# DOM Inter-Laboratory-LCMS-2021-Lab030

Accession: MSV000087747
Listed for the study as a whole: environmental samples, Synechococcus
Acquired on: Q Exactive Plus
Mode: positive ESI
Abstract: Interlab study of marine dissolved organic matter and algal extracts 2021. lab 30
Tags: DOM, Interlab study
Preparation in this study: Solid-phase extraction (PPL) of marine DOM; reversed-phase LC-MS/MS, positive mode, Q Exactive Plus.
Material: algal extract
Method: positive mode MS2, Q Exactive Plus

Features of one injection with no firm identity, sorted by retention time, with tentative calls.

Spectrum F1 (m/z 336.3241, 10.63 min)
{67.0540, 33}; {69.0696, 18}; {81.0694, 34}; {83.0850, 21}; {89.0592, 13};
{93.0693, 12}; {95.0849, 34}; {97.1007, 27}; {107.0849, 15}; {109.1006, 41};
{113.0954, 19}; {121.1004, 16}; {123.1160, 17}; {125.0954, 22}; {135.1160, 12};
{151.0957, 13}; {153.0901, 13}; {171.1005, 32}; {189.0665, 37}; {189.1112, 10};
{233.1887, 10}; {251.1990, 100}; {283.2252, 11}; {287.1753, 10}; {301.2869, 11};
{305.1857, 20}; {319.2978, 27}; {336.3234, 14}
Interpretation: Composition C22H42NO+; not identified further. This scan alone may not settle the call. Estimated probability 0.95.
Assigned peaks: 336.3234 = precursor; 319.2978 = C22H39O+ loss of NH3; 301.2869 = C22H37+ loss of H2O + NH3; 135.1160 = C10H15+; 125.0954 = C8H13O+; 123.1160 = C9H15+; 121.1004 = C9H13+; 113.0954 = C7H13O+; 109.1006 = C8H13+; 107.0849 = C8H11+; 97.1007 = C7H13+; 95.0849 = C7H11+; 93.0693 = C7H9+; 83.0850 = C6H11+; 81.0694 = C6H9+; 69.0696 = C5H9+; 67.0540 = C5H7+

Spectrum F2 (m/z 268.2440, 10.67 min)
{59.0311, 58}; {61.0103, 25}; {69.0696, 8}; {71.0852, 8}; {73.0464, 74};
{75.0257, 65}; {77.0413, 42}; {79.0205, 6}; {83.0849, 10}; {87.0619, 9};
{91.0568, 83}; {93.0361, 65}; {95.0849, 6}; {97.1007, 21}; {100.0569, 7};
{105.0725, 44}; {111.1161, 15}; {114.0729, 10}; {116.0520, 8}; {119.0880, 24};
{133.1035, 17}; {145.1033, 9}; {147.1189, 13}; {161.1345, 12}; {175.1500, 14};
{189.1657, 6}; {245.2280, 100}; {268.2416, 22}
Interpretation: Unknown.

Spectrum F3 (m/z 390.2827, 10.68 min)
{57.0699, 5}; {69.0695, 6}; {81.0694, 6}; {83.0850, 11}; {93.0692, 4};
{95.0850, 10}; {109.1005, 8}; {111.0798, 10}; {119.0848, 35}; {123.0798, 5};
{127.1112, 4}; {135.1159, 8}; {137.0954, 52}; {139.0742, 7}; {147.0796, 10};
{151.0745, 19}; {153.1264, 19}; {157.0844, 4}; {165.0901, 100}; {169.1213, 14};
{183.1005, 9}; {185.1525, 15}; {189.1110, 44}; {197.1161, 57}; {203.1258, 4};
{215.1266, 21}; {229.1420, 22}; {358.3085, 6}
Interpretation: Ion C20H40NO6+, likely [M+NH4]+ of C20H36O6; structure open. Estimated probability 0.85.
Assigned peaks: 229.1420 = C12H21O4+ loss of C8H19NO2; 215.1266 = C11H19O4+ loss of C9H21NO2; 197.1161 = C11H17O3+ loss of C9H23NO3; 189.1110 = C9H17O4+; 185.1525 = C11H21O2+; 183.1005 = C10H15O3+; 169.1213 = C10H17O2+; 165.0901 = C10H13O2+; 157.0844 = C8H13O3+; 153.1264 = C10H17O+; 151.0745 = C9H11O2+; 147.0796 = C10H11O+; 139.0742 = C8H11O2+; 137.0954 = C9H13O+; 135.1159 = C10H15+; 127.1112 = C8H15O+; 123.0798 = C8H11O+; 119.0848 = C9H11+; 111.0798 = C7H11O+; 109.1005 = C8H13+; 95.0850 = C7H11+; 83.0850 = C6H11+; 81.0694 = C6H9+; 69.0695 = C5H9+; 57.0699 = C4H9+

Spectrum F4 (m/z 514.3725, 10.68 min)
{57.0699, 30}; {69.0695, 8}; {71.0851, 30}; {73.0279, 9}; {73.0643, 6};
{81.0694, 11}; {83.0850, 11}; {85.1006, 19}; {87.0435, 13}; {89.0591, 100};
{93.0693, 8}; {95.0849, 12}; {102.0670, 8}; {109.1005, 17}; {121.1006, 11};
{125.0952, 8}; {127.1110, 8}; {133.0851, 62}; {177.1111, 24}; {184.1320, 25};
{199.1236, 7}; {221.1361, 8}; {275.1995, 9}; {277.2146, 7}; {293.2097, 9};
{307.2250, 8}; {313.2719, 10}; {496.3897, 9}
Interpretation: Low-mass fragments fit 133.0851 C6H13O3+, 127.1110 C8H15O+, 125.0952 C8H13O+, 121.1006 C9H13+, 109.1005 C8H13+, 95.0849 C7H11+, 93.0693 C7H9+, 89.0591 C4H9O2+, 87.0435 C4H7O2+, 85.1006 C6H13+, 83.0850 C6H11+, 81.0694 C6H9+, 73.0643 C4H9O+, 73.0279 C3H5O2+, 71.0851 C5H11+, 69.0695 C5H9+, 57.0699 C4H9+. Often a marker: 133.0851 (polyethylene glycol unit), 89.0591 (polyethylene glycol unit); isomers are possible.

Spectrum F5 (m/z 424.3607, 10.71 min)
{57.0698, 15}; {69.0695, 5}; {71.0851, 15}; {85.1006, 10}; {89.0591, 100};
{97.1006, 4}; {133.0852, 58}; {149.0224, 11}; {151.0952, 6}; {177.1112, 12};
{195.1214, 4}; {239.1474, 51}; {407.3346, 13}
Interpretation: [M+NH4]+ of C22H46O6; probably Laureth-5, CCCCCCCCCCCCOCCOCCOCCOCCOCCO or a near isomer. Estimated probability 0.80.
Possible structures for C22H46O6 [M+NH4]+ (probability): Laureth-5, CCCCCCCCCCCCOCCOCCOCCOCCOCCO (0.80); none of these (0.20)
Assigned peaks: 407.3346 = C22H47O6+ loss of NH3; 239.1474 = C10H23O6+ loss of C12H27N; 151.0952 = C6H15O4+; 85.1006 = C6H13+; 71.0851 = C5H11+; 69.0695 = C5H9+; 57.0698 = C4H9+

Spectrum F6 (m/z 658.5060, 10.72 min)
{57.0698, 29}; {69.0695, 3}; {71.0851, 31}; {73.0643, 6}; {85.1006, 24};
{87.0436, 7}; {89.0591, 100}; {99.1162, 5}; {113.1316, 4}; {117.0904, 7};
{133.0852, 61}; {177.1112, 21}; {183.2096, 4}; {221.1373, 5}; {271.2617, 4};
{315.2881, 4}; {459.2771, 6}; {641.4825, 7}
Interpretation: Tentatively C13-Alcohol-10-ethoxylate, CCCCCCCCCCCCCOCCOCCOCCOCCOCCOCCOCCOCCOCCOCCO or a related isomer (C33H68O11, [M+NH4]+). Class: Organooxygen compounds. Estimated probability 0.53.
Possible structures for C33H68O11 [M+NH4]+ (probability): C13-Alcohol-10-ethoxylate, CCCCCCCCCCCCCOCCOCCOCCOCCOCCOCCOCCOCCOCCOCCO (0.38); CC(C)CCCCCCCCCCOCCOCCOCCOCCOCCOCCOCCOCCOCCOCCO (0.04); none of these (0.58)
Assigned peaks: 459.2771 = C20H43O11+ loss of C13H29N; 221.1373 = C10H21O5+; 177.1112 = C8H17O4+; 133.0852 = C6H13O3+; 117.0904 = C6H13O2+; 113.1316 = C8H17+; 99.1162 = C7H15+; 89.0591 = C4H9O2+; 87.0436 = C4H7O2+; 85.1006 = C6H13+; 73.0643 = C4H9O+; 71.0851 = C5H11+; 57.0698 = C4H9+

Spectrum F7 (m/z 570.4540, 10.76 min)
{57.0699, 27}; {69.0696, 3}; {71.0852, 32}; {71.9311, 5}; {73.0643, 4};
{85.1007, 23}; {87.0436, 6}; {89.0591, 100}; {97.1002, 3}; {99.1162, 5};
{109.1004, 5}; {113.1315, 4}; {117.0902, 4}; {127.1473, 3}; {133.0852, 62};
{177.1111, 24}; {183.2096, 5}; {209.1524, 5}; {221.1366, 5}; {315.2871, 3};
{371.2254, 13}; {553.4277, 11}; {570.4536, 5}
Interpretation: Tentatively CCCCCCCCCCCCCOCCOCCOCCOCCOCCOCCOCCOCCO or a related isomer (C29H60O9, [M+NH4]+). Class: Organooxygen compounds. Estimated probability 0.52.
Possible structures for C29H60O9 [M+NH4]+ (probability): CCCCCCCCCCCCCOCCOCCOCCOCCOCCOCCOCCOCCO (0.41); CC(C)CCCCCCCCCCOCCOCCOCCOCCOCCOCCOCCOCCO (0.10); none of these (0.49)
Assigned peaks: 570.4536 = precursor; 553.4277 = C29H61O9+ loss of NH3; 371.2254 = C16H35O9+ loss of C13H29N; 221.1366 = C10H21O5+; 209.1524 = C13H21O2+; 183.2096 = C13H27+; 177.1111 = C8H17O4+; 133.0852 = C6H13O3+; 117.0902 = C6H13O2+; 109.1004 = C8H13+; 99.1162 = C7H15+; 89.0591 = C4H9O2+; 87.0436 = C4H7O2+; 85.1007 = C6H13+; 73.0643 = C4H9O+; 71.0852 = C5H11+; 57.0699 = C4H9+

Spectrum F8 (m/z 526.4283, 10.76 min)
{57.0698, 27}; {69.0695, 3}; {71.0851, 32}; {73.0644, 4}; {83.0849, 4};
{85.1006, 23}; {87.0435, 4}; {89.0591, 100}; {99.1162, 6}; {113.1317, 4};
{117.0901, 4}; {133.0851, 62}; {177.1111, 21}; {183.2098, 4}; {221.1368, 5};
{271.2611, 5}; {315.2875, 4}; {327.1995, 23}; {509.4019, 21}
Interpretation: Tentatively CCCCCCCCCCCCCOCCOCCOCCOCCOCCOCCOCCO or a related isomer (C27H56O8, [M+NH4]+). Class: Organooxygen compounds. Estimated probability 0.69.
Possible structures for C27H56O8 [M+NH4]+ (probability): CCCCCCCCCCCCCOCCOCCOCCOCCOCCOCCOCCO (0.69); CC(C)CCCCCCCCCCOCCOCCOCCOCCOCCOCCOCCO (0.04); none of these (0.27)
Assigned peaks: 509.4019 = C27H57O8+ loss of NH3; 327.1995 = C14H31O8+ loss of C13H29N; 271.2611 = C17H35O2+; 183.2098 = C13H27+; 117.0901 = C6H13O2+; 113.1317 = C8H17+; 99.1162 = C7H15+; 85.1006 = C6H13+; 73.0644 = C4H9O+; 71.0851 = C5H11+; 57.0698 = C4H9+

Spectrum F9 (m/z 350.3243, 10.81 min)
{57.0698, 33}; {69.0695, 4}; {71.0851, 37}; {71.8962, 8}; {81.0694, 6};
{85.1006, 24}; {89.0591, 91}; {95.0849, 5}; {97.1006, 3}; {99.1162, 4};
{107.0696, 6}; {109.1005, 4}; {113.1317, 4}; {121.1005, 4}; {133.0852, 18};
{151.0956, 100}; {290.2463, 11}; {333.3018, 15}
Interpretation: Tentatively 2-[2-(2-tridecoxyethoxy)ethoxy]ethanol, CCCCCCCCCCCCCOCCOCCOCCO or a related isomer (C19H40O4, [M+NH4]+). Class: Organooxygen compounds. Estimated probability 0.57.
Possible structures for C19H40O4 [M+NH4]+ (probability): 2-[2-(2-tridecoxyethoxy)ethoxy]ethanol, CCCCCCCCCCCCCOCCOCCOCCO (0.57); 2-[2-[2-(11-methyldodecoxy)ethoxy]ethoxy]ethanol, CC(C)CCCCCCCCCCOCCOCCOCCO (0.07); none of these (0.36)
Assigned peaks: 151.0956 = C6H15O4+ loss of C13H29N; 121.1005 = C9H13+; 107.0696 = C4H11O3+; 99.1162 = C7H15+; 95.0849 = C7H11+; 85.1006 = C6H13+; 81.0694 = C6H9+; 71.0851 = C5H11+; 57.0698 = C4H9+

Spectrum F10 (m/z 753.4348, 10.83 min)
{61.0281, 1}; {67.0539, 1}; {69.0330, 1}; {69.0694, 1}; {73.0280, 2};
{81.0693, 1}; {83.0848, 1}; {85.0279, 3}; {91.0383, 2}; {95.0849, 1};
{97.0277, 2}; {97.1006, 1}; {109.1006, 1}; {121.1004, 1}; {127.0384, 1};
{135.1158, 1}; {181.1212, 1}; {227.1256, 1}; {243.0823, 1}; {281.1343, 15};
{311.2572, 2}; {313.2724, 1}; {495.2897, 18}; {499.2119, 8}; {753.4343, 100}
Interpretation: Low-mass fragments fit 121.1004 C9H13+, 97.1006 C7H13+, 97.0277 C5H5O2+, 95.0849 C7H11+, 91.0383 C3H7O3+, 85.0279 C4H5O2+, 83.0848 C6H11+, 81.0693 C6H9+, 73.0280 C3H5O2+, 69.0694 C5H9+, 67.0539 C5H7+, 61.0281 C2H5O2+. Ranked ion formulas (unconfirmed): C38H66NaO13+ (score 0.22, explains 92%).

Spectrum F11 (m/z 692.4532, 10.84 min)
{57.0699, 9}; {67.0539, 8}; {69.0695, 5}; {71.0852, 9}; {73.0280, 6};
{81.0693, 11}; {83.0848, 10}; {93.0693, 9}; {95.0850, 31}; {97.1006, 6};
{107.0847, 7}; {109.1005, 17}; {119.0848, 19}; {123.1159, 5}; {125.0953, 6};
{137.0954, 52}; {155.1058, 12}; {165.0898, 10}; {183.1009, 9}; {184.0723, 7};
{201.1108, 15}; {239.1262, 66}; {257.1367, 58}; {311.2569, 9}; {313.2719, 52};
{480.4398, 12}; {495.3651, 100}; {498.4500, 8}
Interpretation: Ion C35H66NO12+, likely [M+NH4]+ of C35H62O12; structure open. Estimated probability 0.78.
Assigned peaks: 498.4500 = C30H60NO4+ loss of C5H6O8; 495.3651 = C29H51O6+ loss of C6H15NO6; 313.2719 = C19H37O3+; 311.2569 = C19H35O3+; 257.1367 = C13H21O5+; 239.1262 = C13H19O4+; 201.1108 = C10H17O4+; 183.1009 = C10H15O3+; 165.0898 = C10H13O2+; 155.1058 = C9H15O2+; 137.0954 = C9H13O+; 125.0953 = C8H13O+; 123.1159 = C9H15+; 119.0848 = C9H11+; 109.1005 = C8H13+; 107.0847 = C8H11+; 97.1006 = C7H13+; 95.0850 = C7H11+; 93.0693 = C7H9+; 83.0848 = C6H11+; 81.0693 = C6H9+; 73.0280 = C3H5O2+; 71.0852 = C5H11+; 69.0695 = C5H9+; 67.0539 = C5H7+; 57.0699 = C4H9+

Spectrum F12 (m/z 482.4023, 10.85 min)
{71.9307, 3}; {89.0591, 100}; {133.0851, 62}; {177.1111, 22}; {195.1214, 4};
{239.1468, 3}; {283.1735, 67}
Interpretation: Ion C25H56NO7+, likely [M+NH4]+ of C25H52O7; structure open. Class: Organooxygen compounds. Estimated probability 0.89.
Possible structures for C25H52O7 [M+NH4]+ (probability): CCCCCCCCCCCCCOCCOCCOCCOCCOCCOCCO (0.27); CCCCCCCCCCCC(C)OCCOCCOCCOCCOCCOCCO (in silico) (0.08); none of these (0.65)
Assigned peaks: 283.1735 = C12H27O7+ loss of C13H29N

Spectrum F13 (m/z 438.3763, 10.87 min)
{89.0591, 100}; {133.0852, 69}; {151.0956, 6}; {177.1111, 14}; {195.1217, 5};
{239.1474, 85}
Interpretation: Ion C23H52NO6+, likely [M+NH4]+ of C23H48O6; structure open. Class: Organooxygen compounds. Estimated probability 0.89.
Possible structures for C23H48O6 [M+NH4]+ (probability): 2-[2-[2-[2-(2-tridecoxyethoxy)ethoxy]ethoxy]ethoxy]ethanol, CCCCCCCCCCCCCOCCOCCOCCOCCOCCO (0.20); CCCCCCCCCCCC(C)OCCOCCOCCOCCOCCO (in silico) (0.11); none of these (0.69)
Assigned peaks: 239.1474 = C10H23O6+ loss of C13H29N; 195.1217 = C8H19O5+; 151.0956 = C6H15O4+

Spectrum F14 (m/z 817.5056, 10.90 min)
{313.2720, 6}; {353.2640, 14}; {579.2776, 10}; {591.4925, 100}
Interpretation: A weak lead: SQDG 32:0, C41H78O12S, [M+Na]+. Estimated probability 0.69.
Assigned peaks: 591.4925 = C35H68NaO5+; 579.2776 = C25H48NaO11S+; 353.2640 = C19H38NaO4+; 313.2720 = C19H37O3+

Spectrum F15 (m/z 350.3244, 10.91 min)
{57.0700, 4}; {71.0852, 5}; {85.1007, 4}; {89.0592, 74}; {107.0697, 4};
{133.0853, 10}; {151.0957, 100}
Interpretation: Tentatively 2-[2-(2-tridecoxyethoxy)ethoxy]ethanol, CCCCCCCCCCCCCOCCOCCOCCO or a related isomer (C19H40O4, [M+NH4]+). Class: Organooxygen compounds. Estimated probability 0.57.
Possible structures for C19H40O4 [M+NH4]+ (probability): 2-[2-(2-tridecoxyethoxy)ethoxy]ethanol, CCCCCCCCCCCCCOCCOCCOCCO (0.57); 2-[2-[2-(11-methyldodecoxy)ethoxy]ethoxy]ethanol, CC(C)CCCCCCCCCCOCCOCCOCCO (0.07); none of these (0.36)
Assigned peaks: 151.0957 = C6H15O4+ loss of C13H29N; 71.0852 = C5H11+

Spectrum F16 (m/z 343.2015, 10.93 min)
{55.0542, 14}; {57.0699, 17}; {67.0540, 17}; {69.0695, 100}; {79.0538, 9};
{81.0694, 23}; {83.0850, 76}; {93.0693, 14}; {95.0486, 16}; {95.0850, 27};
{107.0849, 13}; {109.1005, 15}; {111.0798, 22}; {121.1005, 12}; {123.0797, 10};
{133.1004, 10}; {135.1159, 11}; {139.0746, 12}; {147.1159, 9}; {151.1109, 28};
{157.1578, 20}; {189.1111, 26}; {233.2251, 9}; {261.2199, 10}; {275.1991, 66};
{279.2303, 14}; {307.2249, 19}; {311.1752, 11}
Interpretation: Mass differences fit CH4O to 311.1752, HCl to 307.2249. Low-mass fragments fit 157.1578 C10H21O+, 151.1109 C10H15O+, 147.1159 C11H15+, 139.0746 C8H11O2+, 135.1159 C10H15+, 133.1004 C10H13+, 123.0797 C8H11O+, 121.1005 C9H13+, 111.0798 C7H11O+, 109.1005 C8H13+, 107.0849 C8H11+, 95.0850 C7H11+, 95.0486 C6H7O+, 93.0693 C7H9+, 83.0850 C6H11+, 81.0694 C6H9+, 79.0538 C6H7+, 69.0695 C5H9+, 67.0540 C5H7+, 57.0699 C4H9+, 55.0542 C4H7+. Ranked ion formulas (unconfirmed): C18H32O4P+ (score 0.13, explains 96%). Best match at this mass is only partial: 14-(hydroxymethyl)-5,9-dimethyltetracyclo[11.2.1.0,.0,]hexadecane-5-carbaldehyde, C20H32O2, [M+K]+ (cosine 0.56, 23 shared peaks).

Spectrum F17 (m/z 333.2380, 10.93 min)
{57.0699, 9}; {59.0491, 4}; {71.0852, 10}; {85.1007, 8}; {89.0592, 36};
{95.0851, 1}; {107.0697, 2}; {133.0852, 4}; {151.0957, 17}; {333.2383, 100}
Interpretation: A weak lead: FA 18:2;O methyl ester, C19H34O3, [M+Na]+. This ion alone may not settle the call. Estimated probability 0.74.
Assigned peaks: 333.2383 = precursor; 107.0697 = C4H11O3+; 85.1007 = C6H13+; 71.0852 = C5H11+; 59.0491 = C3H7O+; 57.0699 = C4H9+

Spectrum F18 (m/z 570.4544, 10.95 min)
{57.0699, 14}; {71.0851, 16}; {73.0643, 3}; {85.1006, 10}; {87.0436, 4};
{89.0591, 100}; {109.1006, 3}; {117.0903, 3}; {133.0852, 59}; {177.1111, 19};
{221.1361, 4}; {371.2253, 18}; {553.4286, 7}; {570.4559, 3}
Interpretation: Tentatively CCCCCCCCCCCCCOCCOCCOCCOCCOCCOCCOCCOCCO or a related isomer (C29H60O9, [M+NH4]+). Estimated probability 0.53.
Possible structures for C29H60O9 [M+NH4]+ (probability): CCCCCCCCCCCCCOCCOCCOCCOCCOCCOCCOCCOCCO (0.53); CC(C)CCCCCCCCCCOCCOCCOCCOCCOCCOCCOCCOCCO (0.05); CCCCCCCCCCCC(C)OCCOCCOCCOCCOCCOCCOCCOCCO (0.04); none of these (0.38)
Assigned peaks: 570.4559 = precursor; 553.4286 = C29H61O9+ loss of NH3; 371.2253 = C16H35O9+ loss of C13H29N; 221.1361 = C10H21O5+; 177.1111 = C8H17O4+; 133.0852 = C6H13O3+; 89.0591 = C4H9O2+; 85.1006 = C6H13+; 71.0851 = C5H11+; 57.0699 = C4H9+

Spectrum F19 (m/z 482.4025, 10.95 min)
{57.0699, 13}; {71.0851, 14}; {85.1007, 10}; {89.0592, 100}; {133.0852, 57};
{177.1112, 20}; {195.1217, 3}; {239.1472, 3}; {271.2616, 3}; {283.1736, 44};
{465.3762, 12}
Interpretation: Ion C25H56NO7+, likely [M+NH4]+ of C25H52O7; structure open. Estimated probability 0.86.
Possible structures for C25H52O7 [M+NH4]+ (probability): CCCCCCCCCCCCCOCCOCCOCCOCCOCCOCCO (0.27); CCCCCCCCCCCC(C)OCCOCCOCCOCCOCCOCCO (in silico) (0.08); none of these (0.65)
Assigned peaks: 465.3762 = C25H53O7+ loss of NH3; 283.1736 = C12H27O7+ loss of C13H29N; 85.1007 = C6H13+; 71.0851 = C5H11+; 57.0699 = C4H9+
